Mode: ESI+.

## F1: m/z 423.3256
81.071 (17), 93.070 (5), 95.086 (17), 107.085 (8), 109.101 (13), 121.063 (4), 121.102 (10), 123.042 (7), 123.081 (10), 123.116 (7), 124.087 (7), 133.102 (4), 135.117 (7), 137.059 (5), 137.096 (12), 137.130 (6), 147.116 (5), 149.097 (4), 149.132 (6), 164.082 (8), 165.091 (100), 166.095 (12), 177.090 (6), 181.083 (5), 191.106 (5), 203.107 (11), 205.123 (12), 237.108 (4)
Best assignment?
Ion formula probably C29H43O2+. This scan alone may not settle the call. Estimated probability 0.80. Eluted at 10.0 min.
Fragment ions: 81.071 C6H9+ | 93.070 C7H9+ | 95.086 C7H11+ | 107.085 C8H11+ | 109.101 C8H13+ | 121.063 C8H9O+ | 121.102 C9H13+ | 123.116 C9H15+ | 135.117 C10H15+ | 137.096 C9H13O+ | 147.116 C11H15+ | 149.097 C10H13O+ | 149.132 C11H17+ | 165.091 C10H13O2+ | 177.090 C11H13O2+ | 191.106 C12H15O2+ | 203.107 C13H15O2+ | 205.123 C13H17O2+
Structure candidates, most likely first: Vatiquinone, CC(C)=CCCC(C)=CCCC(C)=CCCC(C)(O)CCC1=C(C)C(=O)C(C)=C(C)C1=O as [M+H-H2O]+ 18% | CC(C)=CCCC(C)=CC=CC(C)=CCCC1(C)CCc2c(C)c(O)c(C)c(C)c2O1 as [M+H]+ 7% | something else 75%

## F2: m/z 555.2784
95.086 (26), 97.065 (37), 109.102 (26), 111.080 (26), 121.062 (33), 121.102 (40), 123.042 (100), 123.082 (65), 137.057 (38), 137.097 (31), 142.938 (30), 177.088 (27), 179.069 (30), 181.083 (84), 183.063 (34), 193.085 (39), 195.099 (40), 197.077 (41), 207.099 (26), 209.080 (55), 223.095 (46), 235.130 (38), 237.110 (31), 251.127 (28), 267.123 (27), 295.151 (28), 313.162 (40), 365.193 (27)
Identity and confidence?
Fragments with one fitting formula: 121.102 C9H13+, 109.102 C8H13+, 95.086 C7H11+. No confident formula. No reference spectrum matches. Eluted at 10.0 min.

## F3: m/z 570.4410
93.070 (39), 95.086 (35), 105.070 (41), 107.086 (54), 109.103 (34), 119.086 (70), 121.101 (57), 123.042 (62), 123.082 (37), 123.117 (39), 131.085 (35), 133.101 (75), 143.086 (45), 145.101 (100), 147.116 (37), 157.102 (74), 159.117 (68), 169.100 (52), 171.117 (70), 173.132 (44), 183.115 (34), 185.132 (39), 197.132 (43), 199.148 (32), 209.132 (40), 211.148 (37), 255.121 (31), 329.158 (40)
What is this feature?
Fragments with one fitting formula: 159.117 C12H15+, 143.086 C11H11+, 121.101 C9H13+, 109.103 C8H13+, 107.086 C8H11+, 95.086 C7H11+, 93.070 C7H9+. No confident formula. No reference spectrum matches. Eluted at 10.1 min.

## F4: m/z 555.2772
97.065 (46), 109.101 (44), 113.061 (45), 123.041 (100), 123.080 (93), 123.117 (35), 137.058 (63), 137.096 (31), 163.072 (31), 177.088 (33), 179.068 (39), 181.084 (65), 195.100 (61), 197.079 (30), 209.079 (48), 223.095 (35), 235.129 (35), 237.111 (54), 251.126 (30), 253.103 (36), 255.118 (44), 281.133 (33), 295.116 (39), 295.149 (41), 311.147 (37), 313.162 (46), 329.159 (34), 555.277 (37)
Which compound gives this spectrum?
Fragments with one fitting formula: 123.117 C9H15+. Ranked ion formulas (unconfirmed): C26H44NaO11+ (100% of fragment height). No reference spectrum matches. Eluted at 10.1 min.

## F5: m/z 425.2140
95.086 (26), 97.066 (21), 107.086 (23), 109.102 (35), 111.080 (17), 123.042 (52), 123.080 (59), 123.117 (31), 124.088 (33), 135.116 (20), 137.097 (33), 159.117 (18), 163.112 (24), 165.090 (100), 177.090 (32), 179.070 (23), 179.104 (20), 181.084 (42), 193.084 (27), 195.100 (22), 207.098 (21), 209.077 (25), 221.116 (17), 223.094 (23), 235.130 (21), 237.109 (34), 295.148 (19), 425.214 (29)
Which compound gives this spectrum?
Ion C20H34NaO8+, likely [M+Na]+ of C20H34O8; structure open. This scan alone may not settle the call. Estimated probability 0.85. Eluted at 10.1 min.
Fragment ions: 95.086 C7H11+ | 97.066 C6H9O+ | 107.086 C8H11+ | 109.102 C8H13+ | 111.080 C7H11O+ | 123.117 C9H15+ | 135.116 C10H15+ | 137.097 C9H13O+ | 159.117 C12H15+ | 163.112 C11H15O+ | 179.104 C9H16NaO2+ | 181.084 C8H14NaO3+ | 207.098 C10H16NaO3+ | 209.077 C9H14NaO4+ | 223.094 C10H16NaO4+ | 237.109 C11H18NaO4+ | 295.148 C14H24NaO5+ | 425.214 C20H34NaO8+ (precursor)

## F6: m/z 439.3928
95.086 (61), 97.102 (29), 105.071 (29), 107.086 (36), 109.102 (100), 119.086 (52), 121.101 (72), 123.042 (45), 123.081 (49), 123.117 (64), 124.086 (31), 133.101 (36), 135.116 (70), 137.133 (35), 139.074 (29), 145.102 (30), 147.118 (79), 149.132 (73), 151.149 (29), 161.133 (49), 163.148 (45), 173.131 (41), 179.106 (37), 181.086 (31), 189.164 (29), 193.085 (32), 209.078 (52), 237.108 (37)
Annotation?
Composition C31H51O+; not identified further. This scan alone may not settle the call. Estimated probability 0.93. Eluted at 10.2 min.
Fragment ions: 95.086 C7H11+ | 97.102 C7H13+ | 105.071 C8H9+ | 107.086 C8H11+ | 109.102 C8H13+ | 119.086 C9H11+ | 121.101 C9H13+ | 123.117 C9H15+ | 133.101 C10H13+ | 135.116 C10H15+ | 137.133 C10H17+ | 145.102 C11H13+ | 147.118 C11H15+ | 149.132 C11H17+ | 151.149 C11H19+ | 161.133 C12H17+ | 163.148 C12H19+ | 173.131 C13H17+ | 189.164 C14H21+

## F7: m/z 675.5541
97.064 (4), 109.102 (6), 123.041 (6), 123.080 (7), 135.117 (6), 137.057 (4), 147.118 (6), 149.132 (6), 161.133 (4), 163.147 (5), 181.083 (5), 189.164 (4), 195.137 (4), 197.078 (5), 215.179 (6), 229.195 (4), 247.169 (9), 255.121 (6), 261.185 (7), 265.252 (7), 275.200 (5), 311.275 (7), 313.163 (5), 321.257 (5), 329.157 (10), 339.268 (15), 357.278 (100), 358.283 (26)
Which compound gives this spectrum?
Ion C42H75O6+, likely [M+H]+ of C42H74O6; structure open. Likely class: Steroids and steroid derivatives. Estimated probability 0.86. Eluted at 10.2 min.
Fragment ions: 97.064 C6H9O+ | 109.102 C8H13+ | 135.117 C10H15+ | 147.118 C11H15+ | 149.132 C11H17+ | 161.133 C12H17+ | 163.147 C12H19+ | 189.164 C14H21+ | 195.137 C12H19O2+ | 215.179 C16H23+ | 229.195 C17H25+ | 247.169 C16H23O2+ | 255.121 C13H19O5+ | 261.185 C17H25O2+ | 265.252 C18H33O+ | 275.200 C18H27O2+ | 311.275 C23H35+ | 313.163 C16H25O6+ | 321.257 C24H33+ | 339.268 C24H35O+ | 357.278 C24H37O2+
Structure candidates for C42H74O6 [M+H]+, most likely first: CCCCCCC(O)CCCCCCCCCCC(=O)OC1CCC2(C)C(CCC3C2CC(O)C2(C)C(C(C)CCC(=O)O)CCC32)C1 (in silico) 8% | CCCCCCC(O)CCCCCCCCCCC(=O)OC1CCC2(C)C(C1)CC(O)C1C2CCC2(C)C(C(C)CCC(=O)O)CCC12 (in silico) 6% | something else 86%

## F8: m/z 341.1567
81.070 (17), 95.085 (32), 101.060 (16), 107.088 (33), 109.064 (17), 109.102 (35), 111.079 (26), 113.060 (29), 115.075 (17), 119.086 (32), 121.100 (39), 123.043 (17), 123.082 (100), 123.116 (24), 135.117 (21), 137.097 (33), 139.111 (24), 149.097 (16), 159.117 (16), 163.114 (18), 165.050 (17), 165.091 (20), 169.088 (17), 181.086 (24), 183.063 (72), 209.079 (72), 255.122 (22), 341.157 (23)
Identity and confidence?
Ion formula probably C15H26NaO7+. This scan alone may not settle the call. Estimated probability 0.68. Eluted at 10.2 min.
Fragment ions: 81.070 C6H9+ | 95.085 C7H11+ | 101.060 C5H9O2+ | 109.102 C8H13+ | 113.060 C6H9O2+ | 115.075 C6H11O2+ | 119.086 C9H11+ | 135.117 C10H15+ | 137.097 C9H13O+ | 139.111 C9H15O+ | 149.097 C10H13O+ | 159.117 C12H15+ | 165.091 C10H13O2+ | 169.088 C9H13O3+ | 181.086 C10H13O3+ | 183.063 C7H12NaO4+ | 209.079 C9H14NaO4+ | 341.157 C15H26NaO7+ (precursor)

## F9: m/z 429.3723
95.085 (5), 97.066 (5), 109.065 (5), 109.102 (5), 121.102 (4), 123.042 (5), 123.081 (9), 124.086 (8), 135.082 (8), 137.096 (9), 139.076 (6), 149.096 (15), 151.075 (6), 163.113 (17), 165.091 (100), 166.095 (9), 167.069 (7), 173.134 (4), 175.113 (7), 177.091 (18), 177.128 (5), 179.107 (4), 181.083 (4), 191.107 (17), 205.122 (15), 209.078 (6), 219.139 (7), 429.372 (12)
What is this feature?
Ion formula probably C29H49O2+. Estimated probability 0.58. Eluted at 10.4 min.
Fragment ions: 95.085 C7H11+ | 97.066 C6H9O+ | 109.065 C7H9O+ | 109.102 C8H13+ | 121.102 C9H13+ | 135.082 C9H11O+ | 137.096 C9H13O+ | 139.076 C8H11O2+ | 149.096 C10H13O+ | 151.075 C9H11O2+ | 163.113 C11H15O+ | 165.091 C10H13O2+ | 175.113 C12H15O+ | 177.091 C11H13O2+ | 177.128 C12H17O+ | 191.107 C12H15O2+ | 205.122 C13H17O2+ | 219.139 C14H19O2+ | 429.372 C29H49O2+ (precursor)
Structure candidates, most likely first: Cc1c(C)c2c(c(C)c1O)C=CC(C)(CCCC(C)CCCC(C)CCCC(C)C)O2 as [M+H]+ 30% | Tocopherylquinone, CC1=C(C)C(=O)C(CCC(C)(O)CCCC(C)CCCC(C)CCCC(C)C)=C(C)C1=O as [M+H-H2O]+ 7% | something else 63%

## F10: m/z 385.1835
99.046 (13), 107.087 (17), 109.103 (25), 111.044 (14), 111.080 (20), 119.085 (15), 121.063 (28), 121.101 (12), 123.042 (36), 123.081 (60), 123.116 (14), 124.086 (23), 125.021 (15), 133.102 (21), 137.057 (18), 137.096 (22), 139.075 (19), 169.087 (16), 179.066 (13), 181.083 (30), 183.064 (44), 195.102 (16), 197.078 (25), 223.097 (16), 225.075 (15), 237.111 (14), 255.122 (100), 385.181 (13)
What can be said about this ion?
Ion formula probably C17H30NaO8+. This scan alone may not settle the call. Estimated probability 0.74. Eluted at 10.4 min.
Fragment ions: 109.103 C8H13+ | 111.044 C6H7O2+ | 111.080 C7H11O+ | 119.085 C9H11+ | 121.101 C9H13+ | 123.116 C9H15+ | 125.021 C4H6NaO3+ | 133.102 C10H13+ | 137.096 C9H13O+ | 139.075 C8H11O2+ | 169.087 C9H13O3+ | 179.066 C8H12NaO3+ | 181.083 C8H14NaO3+ | 195.102 C11H15O3+ | 197.078 C8H14NaO4+ | 225.075 C9H14NaO5+ | 237.111 C11H18NaO4+ | 385.181 C17H30NaO8+ (precursor)

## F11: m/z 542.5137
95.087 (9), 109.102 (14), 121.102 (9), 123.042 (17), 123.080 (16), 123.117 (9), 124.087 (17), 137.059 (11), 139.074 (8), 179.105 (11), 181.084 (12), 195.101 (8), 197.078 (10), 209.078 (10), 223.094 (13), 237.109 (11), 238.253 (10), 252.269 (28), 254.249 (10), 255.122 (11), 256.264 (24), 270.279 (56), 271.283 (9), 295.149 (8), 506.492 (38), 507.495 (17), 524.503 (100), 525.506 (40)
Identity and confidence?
Ion C33H68NO4+, likely [M+H]+ of C33H67NO4; structure open. Likely class: Sphingolipids. Estimated probability 0.99. Eluted at 10.4 min.
Fragment ions: 95.087 C7H11+ | 109.102 C8H13+ | 121.102 C9H13+ | 123.117 C9H15+ | 139.074 C8H11O2+ | 179.105 C11H15O2+ | 238.253 C16H32N+ | 252.269 C17H34N+ | 254.249 C16H32NO+ | 256.264 C16H34NO+ | 270.279 C17H36NO+ | 506.492 C33H64NO2+ (2 H2O lost) | 524.503 C33H66NO3+ (H2O lost)

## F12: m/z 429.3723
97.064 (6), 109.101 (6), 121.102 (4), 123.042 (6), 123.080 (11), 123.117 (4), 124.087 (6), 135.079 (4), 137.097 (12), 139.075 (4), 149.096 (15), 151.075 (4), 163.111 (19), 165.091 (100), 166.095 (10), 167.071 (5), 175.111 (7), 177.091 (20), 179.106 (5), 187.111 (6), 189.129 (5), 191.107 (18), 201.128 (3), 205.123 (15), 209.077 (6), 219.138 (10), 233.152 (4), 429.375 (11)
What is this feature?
Ion formula probably C29H49O2+. Estimated probability 0.58. Eluted at 10.4 min.
Fragment ions: 97.064 C6H9O+ | 109.101 C8H13+ | 135.079 C9H11O+ | 137.097 C9H13O+ | 149.096 C10H13O+ | 151.075 C9H11O2+ | 163.111 C11H15O+ | 165.091 C10H13O2+ | 175.111 C12H15O+ | 177.091 C11H13O2+ | 179.106 C11H15O2+ | 187.111 C13H15O+ | 189.129 C13H17O+ | 191.107 C12H15O2+ | 205.123 C13H17O2+ | 219.138 C14H19O2+ | 429.375 C29H49O2+ (precursor)
Structure candidates, most likely first: Cc1c(C)c2c(c(C)c1O)C=CC(C)(CCCC(C)CCCC(C)CCCC(C)C)O2 as [M+H]+ 30% | Tocopherylquinone, CC1=C(C)C(=O)C(CCC(C)(O)CCCC(C)CCCC(C)CCCC(C)C)=C(C)C1=O as [M+H-H2O]+ 7% | something else 63%

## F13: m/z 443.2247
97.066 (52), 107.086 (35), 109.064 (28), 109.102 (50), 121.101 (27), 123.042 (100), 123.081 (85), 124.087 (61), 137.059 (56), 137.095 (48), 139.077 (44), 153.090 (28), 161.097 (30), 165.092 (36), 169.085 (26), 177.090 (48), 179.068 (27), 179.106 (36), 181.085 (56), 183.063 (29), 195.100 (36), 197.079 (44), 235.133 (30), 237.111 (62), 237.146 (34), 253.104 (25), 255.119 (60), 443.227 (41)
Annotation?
Ion formula probably C20H36NaO9+. This scan alone may not settle the call. Estimated probability 0.72. Eluted at 10.5 min.
Fragment ions: 97.066 C6H9O+ | 107.086 C8H11+ | 109.102 C8H13+ | 121.101 C9H13+ | 139.077 C8H11O2+ | 161.097 C11H13O+ | 165.092 C10H13O2+ | 179.068 C8H12NaO3+ | 183.063 C7H12NaO4+ | 253.104 C11H18NaO5+ | 255.119 C11H20NaO5+ | 443.227 C20H36NaO9+ (precursor)

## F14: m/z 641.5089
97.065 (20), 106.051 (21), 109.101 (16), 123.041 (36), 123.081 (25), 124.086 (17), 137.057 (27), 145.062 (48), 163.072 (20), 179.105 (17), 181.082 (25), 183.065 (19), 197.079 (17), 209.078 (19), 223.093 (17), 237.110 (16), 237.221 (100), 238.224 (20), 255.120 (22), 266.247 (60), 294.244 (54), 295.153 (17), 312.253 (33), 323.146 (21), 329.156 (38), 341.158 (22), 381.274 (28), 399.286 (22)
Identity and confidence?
Ion C36H69N2O7+, likely [M+H]+ of C36H68N2O7; structure open. Likely class: Carboxylic acids and derivatives. Estimated probability 0.98. Eluted at 10.5 min.
Fragment ions: 97.065 C6H9O+ | 106.051 C3H8NO3+ | 109.101 C8H13+ | 145.062 C5H9N2O3+ | 163.072 C5H11N2O4+ | 179.105 C11H15O2+ | 181.082 C5H13N2O5+ | 183.065 C9H11O4+ | 209.078 C6H13N2O6+ | 223.093 C7H15N2O6+ | 237.221 C16H29O+ | 266.247 C17H32NO+ | 294.244 C18H32NO2+ | 312.253 C18H34NO3+ | 341.158 C17H25O7+ | 381.274 C21H37N2O4+ | 399.286 C21H39N2O5+
Structure candidates for C36H68N2O7 [M+H]+, most likely first: NAGlySer 15:0/16:0, CCCCCCCCCCCCCCC(=O)OC(CCCCCCCC)CCCCCCC(=O)NCC(=O)NC(CO)C(=O)O 23% | CC(C)CCCCCCCCCCCC(=O)OC(CCCCCCCCCCC(C)C)CC(=O)NCC(=O)NC(CO)C(=O)O 18% | Topostin D (D640), CCCCCCCCCCCCCC(CC(=O)NCC(=O)NC(CO)C(=O)O)OC(=O)CCCCCCCCCCCC(C)C 11% | something else 48%

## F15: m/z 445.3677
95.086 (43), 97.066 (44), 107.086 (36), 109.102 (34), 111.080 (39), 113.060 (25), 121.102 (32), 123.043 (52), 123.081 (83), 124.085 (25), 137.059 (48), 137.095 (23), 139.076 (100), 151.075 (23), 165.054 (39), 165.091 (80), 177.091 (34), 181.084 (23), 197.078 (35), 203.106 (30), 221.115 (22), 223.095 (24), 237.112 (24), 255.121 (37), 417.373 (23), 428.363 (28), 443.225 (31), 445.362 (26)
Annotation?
Ion formula probably C29H49O3+. This scan alone may not settle the call. Estimated probability 0.80. Eluted at 10.5 min.
Fragment ions: 95.086 C7H11+ | 97.066 C6H9O+ | 107.086 C8H11+ | 109.102 C8H13+ | 111.080 C7H11O+ | 113.060 C6H9O2+ | 121.102 C9H13+ | 137.095 C9H13O+ | 139.076 C8H11O2+ | 151.075 C9H11O2+ | 165.054 C9H9O3+ | 165.091 C10H13O2+ | 177.091 C11H13O2+ | 181.084 C10H13O3+ | 203.106 C13H15O2+ | 221.115 C13H17O3+ | 417.373 C28H49O2+ (CO lost)

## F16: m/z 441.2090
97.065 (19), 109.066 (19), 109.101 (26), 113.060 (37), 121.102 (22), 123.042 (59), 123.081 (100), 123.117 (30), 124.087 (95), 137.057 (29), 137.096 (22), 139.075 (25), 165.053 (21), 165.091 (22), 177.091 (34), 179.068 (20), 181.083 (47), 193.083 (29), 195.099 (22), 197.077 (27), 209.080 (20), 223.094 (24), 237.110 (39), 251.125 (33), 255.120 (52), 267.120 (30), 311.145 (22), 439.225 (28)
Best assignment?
Fragments with one fitting formula: 123.117 C9H15+, 121.102 C9H13+, 109.066 C7H9O+. No confident formula. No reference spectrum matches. Eluted at 10.5 min.

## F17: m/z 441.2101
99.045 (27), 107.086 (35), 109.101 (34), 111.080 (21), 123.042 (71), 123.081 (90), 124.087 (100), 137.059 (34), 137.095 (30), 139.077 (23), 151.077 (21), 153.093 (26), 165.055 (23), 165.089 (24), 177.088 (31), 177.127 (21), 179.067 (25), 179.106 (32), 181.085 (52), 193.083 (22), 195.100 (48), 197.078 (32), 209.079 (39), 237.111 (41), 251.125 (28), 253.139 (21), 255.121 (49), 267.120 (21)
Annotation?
Ion C20H34NaO9+, likely [M+Na]+ of C20H34O9; structure open. This scan alone may not settle the call. Estimated probability 0.72. Eluted at 10.6 min.
Fragment ions: 99.045 C5H7O2+ | 107.086 C8H11+ | 109.101 C8H13+ | 139.077 C8H11O2+ | 153.093 C9H13O2+ | 165.055 C9H9O3+ | 165.089 C8H14NaO2+ | 177.088 C9H14NaO2+ | 177.127 C12H17O+ | 179.067 C8H12NaO3+ | 179.106 C11H15O2+ | 193.083 C9H14NaO3+ | 197.078 C8H14NaO4+ | 251.125 C12H20NaO4+ | 253.139 C12H22NaO4+

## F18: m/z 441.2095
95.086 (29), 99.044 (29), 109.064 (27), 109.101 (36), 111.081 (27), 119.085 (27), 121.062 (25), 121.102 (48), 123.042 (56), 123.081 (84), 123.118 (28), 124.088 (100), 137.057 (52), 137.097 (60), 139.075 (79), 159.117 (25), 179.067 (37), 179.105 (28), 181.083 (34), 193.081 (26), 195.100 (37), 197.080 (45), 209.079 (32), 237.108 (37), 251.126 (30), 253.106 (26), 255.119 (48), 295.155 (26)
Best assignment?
Ion C20H34NaO9+, likely [M+Na]+ of C20H34O9; structure open. This scan alone may not settle the call. Estimated probability 0.76. Eluted at 10.6 min.
Fragment ions: 95.086 C7H11+ | 99.044 C5H7O2+ | 109.064 C7H9O+ | 109.101 C8H13+ | 111.081 C7H11O+ | 119.085 C9H11+ | 121.062 C6H10NaO+ | 121.102 C9H13+ | 123.118 C9H15+ | 137.097 C9H13O+ | 139.075 C8H11O2+ | 159.117 C12H15+ | 179.067 C8H12NaO3+ | 179.105 C9H16NaO2+ | 181.083 C8H14NaO3+ | 237.108 C11H18NaO4+ | 255.119 C11H20NaO5+ | 295.155 C16H23O5+

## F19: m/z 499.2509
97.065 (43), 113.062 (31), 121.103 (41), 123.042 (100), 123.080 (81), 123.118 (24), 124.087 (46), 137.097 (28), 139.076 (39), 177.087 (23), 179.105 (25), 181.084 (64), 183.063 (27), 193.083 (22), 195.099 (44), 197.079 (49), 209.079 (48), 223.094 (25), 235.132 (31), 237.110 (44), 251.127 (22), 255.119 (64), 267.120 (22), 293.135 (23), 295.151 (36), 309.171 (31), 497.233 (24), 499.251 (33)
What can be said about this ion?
Ion formula probably C23H40NaO10+. Estimated probability 0.56. Eluted at 10.6 min.
Fragment ions: 97.065 C6H9O+ | 121.103 C9H13+ | 123.118 C9H15+ | 137.097 C9H13O+ | 139.076 C8H11O2+ | 177.087 C9H14NaO2+ | 193.083 C9H14NaO3+ | 195.099 C9H16NaO3+ | 223.094 C10H16NaO4+ | 293.135 C14H22NaO5+ | 309.171 C17H25O5+ | 499.251 C23H40NaO10+ (precursor)

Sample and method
Organism listed for the study: Homo sapiens
Instrument: maXis
Method: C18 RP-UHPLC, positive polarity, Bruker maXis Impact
Extract: ethanol
Data set: CIAO C18-LC-MS/MS Positive Polarity
Keywords: fecal, plasma, food
Repository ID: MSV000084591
